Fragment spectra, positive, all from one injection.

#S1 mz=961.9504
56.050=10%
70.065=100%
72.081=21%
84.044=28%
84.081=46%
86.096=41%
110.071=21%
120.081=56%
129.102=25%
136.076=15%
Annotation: Low-mass fragments fit 136.076 C8H10NO+, 129.102 C6H13N2O+, 120.081 C8H10N+, 110.071 C5H8N3+, 86.096 C5H12N+, 84.081 C5H10N+, 84.044 C4H6NO+, 72.081 C4H10N+, 70.065 C4H8N+, 56.050 C3H6N+. Often a marker: 120.081 (phenylalanine immonium), 110.071 (histidine immonium), 86.096 (leucine or isoleucine immonium); isomers are possible. Retention 324 s.

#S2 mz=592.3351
86.096=28% C5H12N+
104.107=100% C5H14NO+
112.982=5%
146.982=5% C2H5NaO4P+
184.073=10%
440.214=6%
457.765=5%
497.222=6%
533.264=40% C27H43NaO7P+ (C3H9N lost)
592.338=17% C30H52NNaO7P+ (precursor)
Annotation: Likely the lipid LPC 22:5 (C30H52NO7P, [M+Na]+). Confidence 0.87. Retention 448 s.

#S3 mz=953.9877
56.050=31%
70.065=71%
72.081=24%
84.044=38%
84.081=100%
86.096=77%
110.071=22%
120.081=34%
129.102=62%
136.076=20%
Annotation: Low-mass fragments fit 136.076 C8H10NO+, 129.102 C6H13N2O+, 120.081 C8H10N+, 110.071 C5H8N3+, 86.096 C5H12N+, 84.081 C5H10N+, 84.044 C4H6NO+, 72.081 C4H10N+, 70.065 C4H8N+, 56.050 C3H6N+. Often a marker: 136.076 (tyrosine immonium), 120.081 (phenylalanine immonium), 110.071 (histidine immonium); isomers are possible. Retention 338 s.

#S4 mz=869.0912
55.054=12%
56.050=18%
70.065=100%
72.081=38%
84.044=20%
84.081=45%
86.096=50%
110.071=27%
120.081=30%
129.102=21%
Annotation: Low-mass fragments fit 129.102 C6H13N2O+, 120.081 C8H10N+, 110.071 C5H8N3+, 86.096 C5H12N+, 84.081 C5H10N+, 84.044 C4H6NO+, 72.081 C4H10N+, 70.065 C4H8N+, 56.050 C3H6N+, 55.054 C4H7+. Often a marker: 120.081 (phenylalanine immonium), 110.071 (histidine immonium), 86.096 (leucine or isoleucine immonium); isomers are possible. Retention 324 s.

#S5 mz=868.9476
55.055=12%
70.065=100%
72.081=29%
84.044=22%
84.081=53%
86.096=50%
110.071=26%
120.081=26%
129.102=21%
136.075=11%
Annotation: Low-mass fragments fit 136.075 C8H10NO+, 129.102 C6H13N2O+, 120.081 C8H10N+, 110.071 C5H8N3+, 86.096 C5H12N+, 84.081 C5H10N+, 84.044 C4H6NO+, 72.081 C4H10N+, 70.065 C4H8N+, 55.055 C4H7+. Often a marker: 120.081 (phenylalanine immonium), 110.071 (histidine immonium), 86.096 (leucine or isoleucine immonium); isomers are possible. Retention 329 s.

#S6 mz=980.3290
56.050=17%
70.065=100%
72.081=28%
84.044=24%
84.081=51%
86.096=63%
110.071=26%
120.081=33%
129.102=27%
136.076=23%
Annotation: Low-mass fragments fit 136.076 C8H10NO+, 129.102 C6H13N2O+, 120.081 C8H10N+, 110.071 C5H8N3+, 86.096 C5H12N+, 84.081 C5H10N+, 84.044 C4H6NO+, 72.081 C4H10N+, 70.065 C4H8N+, 56.050 C3H6N+. Often a marker: 136.076 (tyrosine immonium), 120.081 (phenylalanine immonium), 110.071 (histidine immonium); isomers are possible. Retention 325 s.

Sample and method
Sample origin: Mus musculus
Mass spectrometer: Q Exactive
Material: liver
Genotype: wild type
Extract: 70% methanol
Title: BAAT knockout mouse metabolome
Keywords: Mouse, bile acid, BAAT
